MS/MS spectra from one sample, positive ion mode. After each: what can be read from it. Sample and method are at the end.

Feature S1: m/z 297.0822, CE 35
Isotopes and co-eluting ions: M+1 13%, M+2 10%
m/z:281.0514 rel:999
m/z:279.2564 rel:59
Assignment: [M+Na]+ of C12H13F3N2O2; best candidate, uncertain: Fluzinamide, CNC(=O)N1CC(Oc2cccc(C(F)(F)F)c2)C1. (p = 0.61). Retention time: 16.7 min.
Peak assignments: 281.0514: C11H9F3N2NaO2+ (loss of CH4)

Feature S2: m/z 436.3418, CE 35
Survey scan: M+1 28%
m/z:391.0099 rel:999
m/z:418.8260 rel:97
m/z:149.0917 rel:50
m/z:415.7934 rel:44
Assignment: Ion formula probably C26H46NO4+. Much of the strong signal is not assigned to this ion. Retention time: 13.5 min.

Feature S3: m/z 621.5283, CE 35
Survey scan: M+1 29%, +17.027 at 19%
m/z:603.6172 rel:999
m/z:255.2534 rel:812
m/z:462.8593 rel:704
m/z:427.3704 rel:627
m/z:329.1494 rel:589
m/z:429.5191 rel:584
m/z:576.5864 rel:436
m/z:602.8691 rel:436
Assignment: Likely inorganic or metal-containing ion. (p = 0.65). Retention time: 10.0 min.

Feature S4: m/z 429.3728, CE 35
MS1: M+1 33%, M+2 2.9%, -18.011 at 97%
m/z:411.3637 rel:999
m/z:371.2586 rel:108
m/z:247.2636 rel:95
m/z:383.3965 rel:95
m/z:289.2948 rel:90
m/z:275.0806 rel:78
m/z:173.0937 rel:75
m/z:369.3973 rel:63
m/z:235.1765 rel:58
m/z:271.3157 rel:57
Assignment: Ion formula probably C29H49O2+. (p = 0.59). Retention time: 6.3 min.
Peak assignments: 411.3637: C29H47O+ (loss of H2O)

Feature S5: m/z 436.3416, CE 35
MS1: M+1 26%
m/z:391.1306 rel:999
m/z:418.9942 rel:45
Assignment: Ion formula probably C26H46NO4+. Much of the strong signal is not assigned to this ion. Retention time: 13.1 min.

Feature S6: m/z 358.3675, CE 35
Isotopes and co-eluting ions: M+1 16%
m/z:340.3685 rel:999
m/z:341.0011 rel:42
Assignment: Ion formula probably C22H48NO2+. Much of the strong signal is not assigned to this ion. Retention time: 13.1 min.

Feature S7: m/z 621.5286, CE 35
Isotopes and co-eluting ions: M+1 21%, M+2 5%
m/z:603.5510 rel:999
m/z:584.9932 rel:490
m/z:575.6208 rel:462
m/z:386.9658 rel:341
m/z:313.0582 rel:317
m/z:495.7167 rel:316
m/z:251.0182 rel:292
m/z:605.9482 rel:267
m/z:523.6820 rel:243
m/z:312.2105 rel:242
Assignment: Likely inorganic or metal-containing ion. (p = 0.65). Retention time: 26.9 min.

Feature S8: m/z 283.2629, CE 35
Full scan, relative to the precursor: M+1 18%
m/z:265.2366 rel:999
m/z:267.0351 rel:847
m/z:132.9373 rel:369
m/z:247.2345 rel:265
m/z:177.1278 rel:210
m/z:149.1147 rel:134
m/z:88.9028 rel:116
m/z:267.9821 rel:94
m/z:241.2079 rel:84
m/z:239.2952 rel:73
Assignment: Ion formula probably C18H35O2+. Much of the strong signal is not assigned to this ion. Retention time: 20.5 min.

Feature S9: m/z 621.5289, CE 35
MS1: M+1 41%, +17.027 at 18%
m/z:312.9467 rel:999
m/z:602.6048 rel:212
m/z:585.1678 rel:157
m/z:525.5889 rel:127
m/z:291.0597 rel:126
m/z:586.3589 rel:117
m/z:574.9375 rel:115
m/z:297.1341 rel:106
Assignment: Likely inorganic or metal-containing ion. (p = 0.65). Retention time: 5.7 min.

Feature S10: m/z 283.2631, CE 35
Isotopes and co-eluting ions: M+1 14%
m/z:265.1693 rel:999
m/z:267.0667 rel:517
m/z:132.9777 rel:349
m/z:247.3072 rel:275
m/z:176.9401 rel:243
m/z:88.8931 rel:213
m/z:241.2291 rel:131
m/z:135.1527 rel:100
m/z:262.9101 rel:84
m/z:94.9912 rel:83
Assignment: Ion formula probably C18H35O2+. Much of the strong signal is not assigned to this ion. Retention time: 16.9 min.

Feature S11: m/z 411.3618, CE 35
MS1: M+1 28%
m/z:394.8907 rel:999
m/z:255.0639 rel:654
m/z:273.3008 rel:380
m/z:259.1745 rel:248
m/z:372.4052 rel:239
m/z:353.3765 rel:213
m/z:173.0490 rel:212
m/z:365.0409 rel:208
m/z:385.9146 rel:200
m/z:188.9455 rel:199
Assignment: Ion formula probably C29H47O+. A better scan would help confirm this. Much of the strong signal is not assigned to this ion. Retention time: 25.2 min.

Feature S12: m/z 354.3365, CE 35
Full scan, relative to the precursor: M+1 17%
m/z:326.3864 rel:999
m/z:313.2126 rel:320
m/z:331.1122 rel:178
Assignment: Ion formula probably C22H44NO2+. Much of the strong signal is not assigned to this ion. Retention time: 7.3 min.

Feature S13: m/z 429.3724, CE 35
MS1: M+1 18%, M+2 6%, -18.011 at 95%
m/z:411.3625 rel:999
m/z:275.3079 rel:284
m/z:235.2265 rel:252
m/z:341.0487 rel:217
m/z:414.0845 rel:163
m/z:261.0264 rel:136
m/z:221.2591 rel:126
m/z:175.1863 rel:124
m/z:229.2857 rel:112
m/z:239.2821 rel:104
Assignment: Ion formula probably C29H49O2+. Much of the strong signal is not assigned to this ion. Retention time: 12.8 min.

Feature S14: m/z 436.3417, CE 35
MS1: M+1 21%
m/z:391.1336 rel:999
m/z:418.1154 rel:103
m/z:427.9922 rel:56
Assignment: Ion formula probably C26H46NO4+. Much of the strong signal is not assigned to this ion. Retention time: 21.8 min.

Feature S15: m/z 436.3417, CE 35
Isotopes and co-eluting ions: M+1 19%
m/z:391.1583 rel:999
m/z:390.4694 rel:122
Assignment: Ion formula probably C26H46NO4+. Much of the strong signal is not assigned to this ion. Retention time: 17.5 min.

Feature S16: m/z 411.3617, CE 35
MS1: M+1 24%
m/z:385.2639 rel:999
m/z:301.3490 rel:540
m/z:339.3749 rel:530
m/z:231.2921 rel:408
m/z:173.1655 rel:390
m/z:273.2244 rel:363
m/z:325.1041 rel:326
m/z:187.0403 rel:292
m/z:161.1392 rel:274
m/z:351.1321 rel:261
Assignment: No annotation. Retention time: 18.2 min.

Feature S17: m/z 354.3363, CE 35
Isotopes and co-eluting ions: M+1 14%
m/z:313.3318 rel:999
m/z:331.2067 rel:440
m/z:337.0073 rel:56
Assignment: Ion formula probably C22H44NO2+. Retention time: 11.7 min.

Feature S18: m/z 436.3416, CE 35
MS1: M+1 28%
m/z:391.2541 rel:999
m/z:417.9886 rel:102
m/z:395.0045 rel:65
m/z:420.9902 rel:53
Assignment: Ion formula probably C26H46NO4+. Much of the strong signal is not assigned to this ion. Retention time: 22.8 min.

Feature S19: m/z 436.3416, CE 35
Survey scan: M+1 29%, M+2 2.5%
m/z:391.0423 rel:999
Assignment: Ion formula probably C26H46NO4+. Much of the strong signal is not assigned to this ion. Retention time: 11.1 min.

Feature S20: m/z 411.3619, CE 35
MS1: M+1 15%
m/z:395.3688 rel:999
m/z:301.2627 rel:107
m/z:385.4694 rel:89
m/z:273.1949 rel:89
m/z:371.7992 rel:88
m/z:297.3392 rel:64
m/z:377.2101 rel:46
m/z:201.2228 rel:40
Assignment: Formula candidates: C29H47O+ (score 0.15, explains 21%). Retention time: 8.0 min.

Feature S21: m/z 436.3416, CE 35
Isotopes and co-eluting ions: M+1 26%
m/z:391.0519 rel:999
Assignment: Ion formula probably C26H46NO4+. Much of the strong signal is not assigned to this ion. Retention time: 19.9 min.

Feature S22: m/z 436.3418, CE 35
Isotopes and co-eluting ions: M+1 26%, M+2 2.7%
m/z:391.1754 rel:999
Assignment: Ion formula probably C26H46NO4+. Much of the strong signal is not assigned to this ion. Retention time: 11.6 min.

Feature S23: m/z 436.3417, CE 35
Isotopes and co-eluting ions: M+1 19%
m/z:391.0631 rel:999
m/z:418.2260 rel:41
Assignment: Ion formula probably C26H46NO4+. Much of the strong signal is not assigned to this ion. Retention time: 18.9 min.

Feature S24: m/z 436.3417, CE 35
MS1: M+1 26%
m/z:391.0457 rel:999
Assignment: Ion formula probably C26H46NO4+. Much of the strong signal is not assigned to this ion. Retention time: 16.1 min.

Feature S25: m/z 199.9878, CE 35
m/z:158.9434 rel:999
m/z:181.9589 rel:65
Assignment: Likely inorganic or metal-containing ion. (p = 0.65) The spectrum may be mixed. Retention time: 11.6 min.

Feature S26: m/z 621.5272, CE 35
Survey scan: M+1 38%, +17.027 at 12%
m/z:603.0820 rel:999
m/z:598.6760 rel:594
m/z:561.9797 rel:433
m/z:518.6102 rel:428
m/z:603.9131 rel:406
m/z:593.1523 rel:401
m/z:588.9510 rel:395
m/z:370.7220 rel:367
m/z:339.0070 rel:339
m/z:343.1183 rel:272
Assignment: Likely inorganic or metal-containing ion. (p = 0.65). Retention time: 7.7 min.

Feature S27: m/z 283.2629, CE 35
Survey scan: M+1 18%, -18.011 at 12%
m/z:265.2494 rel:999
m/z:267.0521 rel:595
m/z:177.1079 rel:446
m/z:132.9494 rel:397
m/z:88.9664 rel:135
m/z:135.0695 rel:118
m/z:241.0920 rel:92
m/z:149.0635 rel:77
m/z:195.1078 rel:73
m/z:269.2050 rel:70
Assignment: Ion formula probably C18H35O2+. Much of the strong signal is not assigned to this ion. Retention time: 23.4 min.

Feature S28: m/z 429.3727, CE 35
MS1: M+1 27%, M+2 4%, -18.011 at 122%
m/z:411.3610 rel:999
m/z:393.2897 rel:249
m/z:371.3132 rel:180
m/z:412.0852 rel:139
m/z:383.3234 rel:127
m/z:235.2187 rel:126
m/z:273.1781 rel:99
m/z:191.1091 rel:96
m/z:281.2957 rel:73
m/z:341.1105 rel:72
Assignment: Ion formula probably C29H49O2+. (p = 0.57). Retention time: 8.8 min.
Peak assignments: 411.3610: C29H47O+ (loss of H2O)

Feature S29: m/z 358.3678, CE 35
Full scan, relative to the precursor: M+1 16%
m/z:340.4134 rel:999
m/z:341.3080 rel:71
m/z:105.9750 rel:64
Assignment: Ion formula probably C22H48NO2+. Much of the strong signal is not assigned to this ion. Retention time: 5.6 min.

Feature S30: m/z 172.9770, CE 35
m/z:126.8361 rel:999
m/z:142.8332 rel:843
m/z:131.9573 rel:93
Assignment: Likely inorganic or metal-containing ion. (p = 0.65). Retention time: 13.8 min.

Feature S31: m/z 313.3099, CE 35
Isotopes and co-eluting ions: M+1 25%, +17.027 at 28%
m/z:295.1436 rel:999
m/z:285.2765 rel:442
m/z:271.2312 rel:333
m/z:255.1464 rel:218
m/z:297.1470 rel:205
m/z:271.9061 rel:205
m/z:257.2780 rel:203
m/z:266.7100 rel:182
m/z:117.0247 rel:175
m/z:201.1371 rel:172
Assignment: Ion formula probably C20H41O2+. Much of the strong signal is not assigned to this ion. Retention time: 20.1 min.

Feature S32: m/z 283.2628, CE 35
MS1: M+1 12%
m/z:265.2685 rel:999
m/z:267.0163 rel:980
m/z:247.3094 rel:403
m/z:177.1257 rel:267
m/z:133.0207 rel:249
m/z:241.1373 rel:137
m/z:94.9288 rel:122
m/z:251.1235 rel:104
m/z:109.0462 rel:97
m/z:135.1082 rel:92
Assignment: Ion formula probably C18H35O2+. Much of the strong signal is not assigned to this ion. Retention time: 21.1 min.

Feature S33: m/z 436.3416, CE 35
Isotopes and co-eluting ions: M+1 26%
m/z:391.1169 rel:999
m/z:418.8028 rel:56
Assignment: Ion formula probably C26H46NO4+. Much of the strong signal is not assigned to this ion. Retention time: 18.0 min.

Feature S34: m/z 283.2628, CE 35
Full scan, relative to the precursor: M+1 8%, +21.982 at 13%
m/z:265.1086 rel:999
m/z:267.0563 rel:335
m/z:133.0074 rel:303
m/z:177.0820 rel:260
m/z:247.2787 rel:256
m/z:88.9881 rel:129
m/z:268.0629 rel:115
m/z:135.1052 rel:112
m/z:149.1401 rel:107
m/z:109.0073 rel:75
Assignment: Ion formula probably C18H35O2+. Much of the strong signal is not assigned to this ion. Retention time: 10.7 min.

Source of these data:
Acquired on: LTQ-FT (Thermo Fisher Scientific)
Sample metadata: blank injection
Title: LC-MS analysis of parsley
Accession: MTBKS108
